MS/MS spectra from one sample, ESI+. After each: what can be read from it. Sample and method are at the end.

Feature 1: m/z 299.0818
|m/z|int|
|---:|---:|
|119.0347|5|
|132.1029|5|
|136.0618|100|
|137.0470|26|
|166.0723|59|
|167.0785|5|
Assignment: No formula scored well. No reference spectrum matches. Retention time: 0.4 min.

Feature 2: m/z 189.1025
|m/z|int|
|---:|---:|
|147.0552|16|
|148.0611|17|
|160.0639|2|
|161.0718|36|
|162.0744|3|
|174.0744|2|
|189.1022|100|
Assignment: Best ion formula, uncertain: C11H13N2O+. Retention time: 3.5 min.
Peaks: 189.1022 C11H13N2O+ precursor | 161.0718 C9H9N2O+ loss of C2H4 | 147.0552 C8H7N2O+ loss of C3H6

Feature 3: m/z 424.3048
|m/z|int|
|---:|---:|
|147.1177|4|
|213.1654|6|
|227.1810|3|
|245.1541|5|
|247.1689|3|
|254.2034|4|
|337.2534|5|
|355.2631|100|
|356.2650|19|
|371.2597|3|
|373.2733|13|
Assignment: Best ion formula, uncertain: C24H42NO5+. Retention time: 5.7 min.

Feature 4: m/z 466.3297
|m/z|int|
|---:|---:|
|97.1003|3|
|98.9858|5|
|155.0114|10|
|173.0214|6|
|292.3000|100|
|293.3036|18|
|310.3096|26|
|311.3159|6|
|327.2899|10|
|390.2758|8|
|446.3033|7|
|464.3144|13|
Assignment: Probably LPE O-18:1, C23H48NO6P, as [M+H]+. Retention time: 7.3 min.
Peaks: 327.2899 C20H39O3+ | 292.3000 C20H38N+ | 173.0214 C3H10O6P+ | 155.0114 C3H8O5P+

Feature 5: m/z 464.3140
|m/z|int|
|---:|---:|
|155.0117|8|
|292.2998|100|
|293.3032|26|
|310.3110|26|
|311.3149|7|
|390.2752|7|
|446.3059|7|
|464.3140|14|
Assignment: A weak lead: LPE O-18:2, C23H46NO6P, [M+H]+. A better scan would help confirm this. Retention time: 7.3 min.
Peaks: 464.3140 C23H47NO6P+ precursor | 310.3110 C20H40NO+ | 292.2998 C20H38N+

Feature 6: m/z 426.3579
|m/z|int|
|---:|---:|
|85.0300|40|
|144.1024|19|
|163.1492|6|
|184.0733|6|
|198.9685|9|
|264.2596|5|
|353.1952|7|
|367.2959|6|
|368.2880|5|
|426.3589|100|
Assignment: Ion formula C25H48NO4+; adduct and structure open. Retention time: 7.6 min.

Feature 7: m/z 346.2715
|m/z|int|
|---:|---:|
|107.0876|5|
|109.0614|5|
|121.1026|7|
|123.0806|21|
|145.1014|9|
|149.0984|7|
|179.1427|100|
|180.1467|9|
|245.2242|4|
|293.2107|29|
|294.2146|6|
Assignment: A weak lead: NAE 18:2, C20H37NO2, [M+Na]+. This ion alone may not settle the call. Retention time: 7.7 min.
Peaks: 179.1427 C12H19O+ | 145.1014 C11H13+ | 123.0806 C8H11O+

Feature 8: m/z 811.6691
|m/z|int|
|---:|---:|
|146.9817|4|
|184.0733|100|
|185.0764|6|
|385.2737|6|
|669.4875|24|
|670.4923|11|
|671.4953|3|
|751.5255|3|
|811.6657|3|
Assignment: Ion C47H92N2O6P+, likely [M+H]+ of C47H91N2O6P; structure open. Retention time: 9.8 min.
Peaks: 811.6657 C47H92N2O6P+ precursor | 385.2737 C25H37O3+

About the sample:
Source given for the study: food metagenome
Instrument: maXis
Study design: A large collection of diverse food and beverage samples analysed by untargeted LC-MS/MS under the Global FoodOmics protocol. The data are used to build a food chemical inventory and molecular family trees (Qemistree). There is no experimental intervention.
Method: dilution 5x
Material: xxs trout (tail meat)
Dataset: GFOP - subsets - Qemistree
Repository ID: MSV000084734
